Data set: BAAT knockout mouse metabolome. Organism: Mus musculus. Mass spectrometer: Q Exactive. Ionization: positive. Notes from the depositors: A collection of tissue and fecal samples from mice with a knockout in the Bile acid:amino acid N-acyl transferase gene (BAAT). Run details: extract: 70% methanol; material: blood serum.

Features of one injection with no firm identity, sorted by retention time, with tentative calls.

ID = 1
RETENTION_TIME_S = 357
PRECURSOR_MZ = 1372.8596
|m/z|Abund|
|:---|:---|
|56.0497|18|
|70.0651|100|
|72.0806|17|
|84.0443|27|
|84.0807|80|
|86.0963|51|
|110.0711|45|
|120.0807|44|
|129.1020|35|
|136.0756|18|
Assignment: Small ions: 136.0756 C8H10NO+, 129.1020 C6H13N2O+, 120.0807 C8H10N+, 110.0711 C5H8N3+, 86.0963 C5H12N+, 84.0807 C5H10N+, 84.0443 C4H6NO+, 72.0806 C4H10N+, 70.0651 C4H8N+, 56.0497 C3H6N+. Often a marker: 136.0756 (tyrosine immonium), 120.0807 (phenylalanine immonium), 110.0711 (histidine immonium); isomers are possible.

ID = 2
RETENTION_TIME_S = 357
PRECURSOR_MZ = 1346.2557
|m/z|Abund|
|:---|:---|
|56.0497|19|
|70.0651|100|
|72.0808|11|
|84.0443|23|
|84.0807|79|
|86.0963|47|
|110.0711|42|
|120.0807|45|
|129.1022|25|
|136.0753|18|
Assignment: Small ions: 136.0753 C8H10NO+, 129.1022 C6H13N2O+, 120.0807 C8H10N+, 110.0711 C5H8N3+, 86.0963 C5H12N+, 84.0807 C5H10N+, 84.0443 C4H6NO+, 72.0808 C4H10N+, 70.0651 C4H8N+, 56.0497 C3H6N+. Often a marker: 136.0753 (tyrosine immonium), 120.0807 (phenylalanine immonium), 110.0711 (histidine immonium); isomers are possible.

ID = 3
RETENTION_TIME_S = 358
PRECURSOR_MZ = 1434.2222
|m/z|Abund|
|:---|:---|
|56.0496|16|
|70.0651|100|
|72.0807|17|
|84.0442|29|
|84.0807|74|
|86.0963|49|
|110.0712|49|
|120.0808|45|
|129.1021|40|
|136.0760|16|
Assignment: Small ions: 136.0760 C8H10NO+, 129.1021 C6H13N2O+, 120.0808 C8H10N+, 110.0712 C5H8N3+, 86.0963 C5H12N+, 84.0807 C5H10N+, 84.0442 C4H6NO+, 72.0807 C4H10N+, 70.0651 C4H8N+, 56.0496 C3H6N+. Often a marker: 136.0760 (tyrosine immonium), 120.0808 (phenylalanine immonium), 110.0712 (histidine immonium); isomers are possible.
